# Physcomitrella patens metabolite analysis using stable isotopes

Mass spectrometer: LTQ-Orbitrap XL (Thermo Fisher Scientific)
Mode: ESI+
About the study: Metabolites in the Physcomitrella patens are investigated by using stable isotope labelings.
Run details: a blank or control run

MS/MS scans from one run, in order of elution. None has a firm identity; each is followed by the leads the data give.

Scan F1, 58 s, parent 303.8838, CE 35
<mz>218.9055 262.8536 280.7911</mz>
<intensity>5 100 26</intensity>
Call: Likely inorganic or metal-containing ion. Confidence 0.80.

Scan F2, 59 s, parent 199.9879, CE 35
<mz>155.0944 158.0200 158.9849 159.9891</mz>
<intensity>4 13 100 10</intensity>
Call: Likely metal adduct ion. Confidence 0.51.

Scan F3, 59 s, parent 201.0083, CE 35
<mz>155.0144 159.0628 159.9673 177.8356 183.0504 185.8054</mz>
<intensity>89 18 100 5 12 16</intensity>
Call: Likely inorganic or metal-containing ion. This scan alone may not settle the call. Confidence 0.78.

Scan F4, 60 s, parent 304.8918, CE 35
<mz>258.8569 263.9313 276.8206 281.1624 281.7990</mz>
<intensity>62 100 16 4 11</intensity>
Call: Likely inorganic or metal-containing ion. Confidence 0.65.

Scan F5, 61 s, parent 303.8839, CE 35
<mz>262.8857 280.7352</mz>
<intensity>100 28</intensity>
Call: Likely inorganic or metal-containing ion. Confidence 0.65.

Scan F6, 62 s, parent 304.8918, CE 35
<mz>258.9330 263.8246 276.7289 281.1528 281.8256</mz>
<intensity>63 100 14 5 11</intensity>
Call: Likely inorganic or metal-containing ion. Confidence 0.80.

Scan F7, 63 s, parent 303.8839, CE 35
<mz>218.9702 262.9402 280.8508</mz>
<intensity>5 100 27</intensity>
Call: Likely inorganic or metal-containing ion. Confidence 0.65.

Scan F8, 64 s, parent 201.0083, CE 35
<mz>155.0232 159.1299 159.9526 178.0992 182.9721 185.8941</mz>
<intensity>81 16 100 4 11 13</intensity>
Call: Likely inorganic or metal-containing ion. This scan alone may not settle the call. Confidence 0.78.

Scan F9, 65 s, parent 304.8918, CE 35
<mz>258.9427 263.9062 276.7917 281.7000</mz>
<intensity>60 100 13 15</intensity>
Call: Likely inorganic or metal-containing ion. Confidence 0.65.

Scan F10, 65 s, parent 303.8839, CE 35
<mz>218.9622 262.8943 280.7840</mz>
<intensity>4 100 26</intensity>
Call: Likely inorganic or metal-containing ion. Confidence 0.65.

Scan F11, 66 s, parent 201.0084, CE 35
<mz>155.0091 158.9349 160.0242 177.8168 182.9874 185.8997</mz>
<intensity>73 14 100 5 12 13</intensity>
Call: Likely inorganic or metal-containing ion. This scan alone may not settle the call. Confidence 0.78.

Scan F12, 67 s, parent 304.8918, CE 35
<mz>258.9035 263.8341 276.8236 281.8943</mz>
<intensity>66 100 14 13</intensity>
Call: Likely inorganic or metal-containing ion. Confidence 0.65.

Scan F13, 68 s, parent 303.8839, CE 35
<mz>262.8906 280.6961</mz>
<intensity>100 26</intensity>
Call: Likely inorganic or metal-containing ion. Confidence 0.65.

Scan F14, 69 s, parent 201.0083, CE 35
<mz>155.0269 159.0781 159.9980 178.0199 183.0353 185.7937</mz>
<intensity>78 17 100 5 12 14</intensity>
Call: Likely inorganic or metal-containing ion. This scan alone may not settle the call. Confidence 0.78.

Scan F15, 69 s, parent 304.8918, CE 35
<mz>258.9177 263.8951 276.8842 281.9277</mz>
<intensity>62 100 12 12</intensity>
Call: Likely inorganic or metal-containing ion. This scan alone may not settle the call. Confidence 0.78.

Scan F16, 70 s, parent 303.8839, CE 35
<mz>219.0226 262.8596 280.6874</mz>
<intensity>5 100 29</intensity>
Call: Likely inorganic or metal-containing ion. Confidence 0.65.

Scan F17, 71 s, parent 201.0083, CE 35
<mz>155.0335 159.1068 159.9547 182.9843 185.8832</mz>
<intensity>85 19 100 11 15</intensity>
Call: Likely inorganic or metal-containing ion. This scan alone may not settle the call. Confidence 0.78.

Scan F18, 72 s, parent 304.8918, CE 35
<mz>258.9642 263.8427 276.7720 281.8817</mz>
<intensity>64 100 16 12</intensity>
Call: Likely inorganic or metal-containing ion. Confidence 0.80.

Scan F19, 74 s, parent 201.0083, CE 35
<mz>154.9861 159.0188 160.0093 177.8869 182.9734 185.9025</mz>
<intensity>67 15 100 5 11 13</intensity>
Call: Likely inorganic or metal-containing ion. This scan alone may not settle the call. Confidence 0.78.

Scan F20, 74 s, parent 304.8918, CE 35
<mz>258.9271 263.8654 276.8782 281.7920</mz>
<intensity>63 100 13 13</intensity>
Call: Likely inorganic or metal-containing ion. This scan alone may not settle the call. Confidence 0.78.

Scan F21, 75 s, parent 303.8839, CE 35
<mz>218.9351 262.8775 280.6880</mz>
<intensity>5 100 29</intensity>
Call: Likely inorganic or metal-containing ion. Confidence 0.65.

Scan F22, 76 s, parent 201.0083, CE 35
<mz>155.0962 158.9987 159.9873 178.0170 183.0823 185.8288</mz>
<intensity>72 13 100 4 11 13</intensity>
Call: Likely inorganic or metal-containing ion. This scan alone may not settle the call. Confidence 0.78.
